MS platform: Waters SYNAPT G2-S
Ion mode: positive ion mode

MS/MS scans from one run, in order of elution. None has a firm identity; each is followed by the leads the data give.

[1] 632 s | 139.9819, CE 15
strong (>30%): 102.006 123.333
Likely inorganic or metal-containing ion. This scan alone may not settle the call.

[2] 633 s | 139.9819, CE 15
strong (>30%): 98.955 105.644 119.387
Likely inorganic or metal-containing ion. This scan alone may not settle the call.

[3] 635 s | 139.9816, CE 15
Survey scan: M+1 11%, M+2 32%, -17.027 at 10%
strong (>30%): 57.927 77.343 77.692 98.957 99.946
Likely inorganic or metal-containing ion. This scan alone may not settle the call.

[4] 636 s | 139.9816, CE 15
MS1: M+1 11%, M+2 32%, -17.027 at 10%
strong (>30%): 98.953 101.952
Likely inorganic or metal-containing ion. This scan alone may not settle the call.

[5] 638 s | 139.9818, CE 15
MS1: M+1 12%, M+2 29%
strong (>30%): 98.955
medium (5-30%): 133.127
Likely inorganic or metal-containing ion. This scan alone may not settle the call.

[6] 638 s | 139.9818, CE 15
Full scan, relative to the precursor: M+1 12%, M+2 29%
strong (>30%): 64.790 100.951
Likely inorganic or metal-containing ion. This scan alone may not settle the call.

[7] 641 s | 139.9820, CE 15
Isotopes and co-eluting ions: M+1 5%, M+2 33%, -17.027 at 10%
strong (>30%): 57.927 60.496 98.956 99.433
Likely inorganic or metal-containing ion. This scan alone may not settle the call.

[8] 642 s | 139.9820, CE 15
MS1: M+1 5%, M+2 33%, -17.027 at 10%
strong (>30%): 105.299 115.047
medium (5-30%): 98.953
Likely inorganic or metal-containing ion. This scan alone may not settle the call.

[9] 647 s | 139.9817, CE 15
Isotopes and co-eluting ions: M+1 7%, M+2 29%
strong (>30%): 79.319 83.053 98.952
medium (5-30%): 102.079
Likely inorganic or metal-containing ion. This scan alone may not settle the call.

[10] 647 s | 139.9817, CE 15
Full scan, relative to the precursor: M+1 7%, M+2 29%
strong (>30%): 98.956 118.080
Likely inorganic or metal-containing ion. This scan alone may not settle the call.

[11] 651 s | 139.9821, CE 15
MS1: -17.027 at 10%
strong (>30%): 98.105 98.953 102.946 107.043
Likely inorganic or metal-containing ion. This scan alone may not settle the call.

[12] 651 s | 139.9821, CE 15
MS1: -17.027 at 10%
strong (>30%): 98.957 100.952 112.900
Likely inorganic or metal-containing ion. This scan alone may not settle the call.

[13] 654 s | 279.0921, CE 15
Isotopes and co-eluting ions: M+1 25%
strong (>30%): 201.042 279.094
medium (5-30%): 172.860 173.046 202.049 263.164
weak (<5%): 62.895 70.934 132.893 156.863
The ion is C18H16OP+. Much of the strong signal is not assigned to this ion.

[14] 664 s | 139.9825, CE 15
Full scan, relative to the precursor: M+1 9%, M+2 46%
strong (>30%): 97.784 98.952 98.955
Likely inorganic or metal-containing ion. This scan alone may not settle the call.

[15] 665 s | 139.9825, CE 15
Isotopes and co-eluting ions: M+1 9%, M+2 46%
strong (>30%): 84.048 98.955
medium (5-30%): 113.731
Likely inorganic or metal-containing ion. This scan alone may not settle the call.

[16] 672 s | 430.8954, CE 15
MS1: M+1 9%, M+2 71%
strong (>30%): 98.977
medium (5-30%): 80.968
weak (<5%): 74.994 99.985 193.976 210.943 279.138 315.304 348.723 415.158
Likely inorganic or metal-containing ion.

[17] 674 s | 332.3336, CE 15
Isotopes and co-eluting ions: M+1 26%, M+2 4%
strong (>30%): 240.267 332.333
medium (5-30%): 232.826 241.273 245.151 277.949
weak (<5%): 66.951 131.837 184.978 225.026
The ion is C23H42N+. This scan alone may not settle the call.

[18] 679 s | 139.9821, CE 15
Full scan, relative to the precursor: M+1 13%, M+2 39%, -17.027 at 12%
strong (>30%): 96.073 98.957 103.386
Likely inorganic or metal-containing ion. This scan alone may not settle the call.

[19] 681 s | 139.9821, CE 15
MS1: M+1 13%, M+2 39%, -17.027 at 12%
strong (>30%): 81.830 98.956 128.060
Likely inorganic or metal-containing ion. This scan alone may not settle the call.

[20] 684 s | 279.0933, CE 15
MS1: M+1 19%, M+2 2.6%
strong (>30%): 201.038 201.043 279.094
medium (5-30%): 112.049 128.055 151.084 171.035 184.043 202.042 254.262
Tentative composition C18H16OP+. Much of the strong signal is not assigned to this ion.

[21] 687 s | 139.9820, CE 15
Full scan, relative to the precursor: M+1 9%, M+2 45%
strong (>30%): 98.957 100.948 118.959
Likely inorganic or metal-containing ion. This scan alone may not settle the call.

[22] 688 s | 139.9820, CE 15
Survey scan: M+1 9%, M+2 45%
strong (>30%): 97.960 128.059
Likely inorganic or metal-containing ion. This scan alone may not settle the call.

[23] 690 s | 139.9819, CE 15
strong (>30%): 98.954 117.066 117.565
Likely inorganic or metal-containing ion. This scan alone may not settle the call.

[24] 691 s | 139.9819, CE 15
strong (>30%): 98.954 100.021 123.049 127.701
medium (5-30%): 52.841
Likely inorganic or metal-containing ion. This scan alone may not settle the call.

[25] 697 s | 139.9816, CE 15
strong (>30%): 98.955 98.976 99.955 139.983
Likely inorganic or metal-containing ion.

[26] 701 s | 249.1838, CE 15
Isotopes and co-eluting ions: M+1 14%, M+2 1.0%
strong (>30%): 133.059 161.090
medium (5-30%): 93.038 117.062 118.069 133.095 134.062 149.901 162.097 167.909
Tentative composition C16H25O2+. The call may need more than this one scan. Much of the strong signal is not assigned to this ion.

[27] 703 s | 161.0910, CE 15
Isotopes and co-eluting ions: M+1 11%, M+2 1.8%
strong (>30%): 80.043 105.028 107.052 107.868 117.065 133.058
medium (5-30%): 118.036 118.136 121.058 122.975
Tentative composition C6H13N2O3+. This scan alone may not settle the call. Much of the strong signal is not assigned to this ion.

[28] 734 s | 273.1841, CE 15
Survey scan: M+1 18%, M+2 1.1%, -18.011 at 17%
strong (>30%): 167.081 255.172 [C18H23O+]
medium (5-30%): 157.097 168.087 182.104 189.092 [C12H13O2+] 197.130 [C15H17+] 225.123 240.148 256.176
[M+H]+ of C18H24O2; best candidate, uncertain: Galaxolidone, CC1COC(=O)c2cc3c(cc21)C(C)(C)C(C)C3(C)C.
Ranked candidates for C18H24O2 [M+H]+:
0.54 Galaxolidone, CC1COC(=O)c2cc3c(cc21)C(C)(C)C(C)C3(C)C
0.46 other

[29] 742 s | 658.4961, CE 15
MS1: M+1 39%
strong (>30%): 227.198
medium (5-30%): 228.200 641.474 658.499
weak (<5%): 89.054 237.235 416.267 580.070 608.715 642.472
Formula candidates: C40H69NO4P+ 0.09.

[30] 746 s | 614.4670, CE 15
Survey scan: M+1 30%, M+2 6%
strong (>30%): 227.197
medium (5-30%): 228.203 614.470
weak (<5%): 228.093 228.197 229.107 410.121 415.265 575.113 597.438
Formula candidates: C40H60N3O2+ 0.46.

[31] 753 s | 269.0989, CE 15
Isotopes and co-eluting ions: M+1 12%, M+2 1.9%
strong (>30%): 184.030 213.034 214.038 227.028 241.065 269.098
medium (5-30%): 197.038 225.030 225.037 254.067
Likely 2,4-Diethyl-thioxanthen-9-one, CCc1cc(CC)c2sc3ccccc3c(=O)c2c1 (C17H16OS, [M+H]+). Much of the strong signal is not assigned to this ion.

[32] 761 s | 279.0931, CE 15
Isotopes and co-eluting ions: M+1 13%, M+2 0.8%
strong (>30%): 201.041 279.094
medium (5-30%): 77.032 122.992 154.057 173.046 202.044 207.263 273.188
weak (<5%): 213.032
The ion is C18H16OP+. Much of the strong signal is not assigned to this ion.

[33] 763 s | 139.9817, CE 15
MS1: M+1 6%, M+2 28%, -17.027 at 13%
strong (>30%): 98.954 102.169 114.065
Likely inorganic or metal-containing ion. This scan alone may not settle the call.

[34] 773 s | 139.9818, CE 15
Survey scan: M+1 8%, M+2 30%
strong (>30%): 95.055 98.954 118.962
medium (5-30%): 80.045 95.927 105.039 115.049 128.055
Likely inorganic or metal-containing ion. This scan alone may not settle the call.
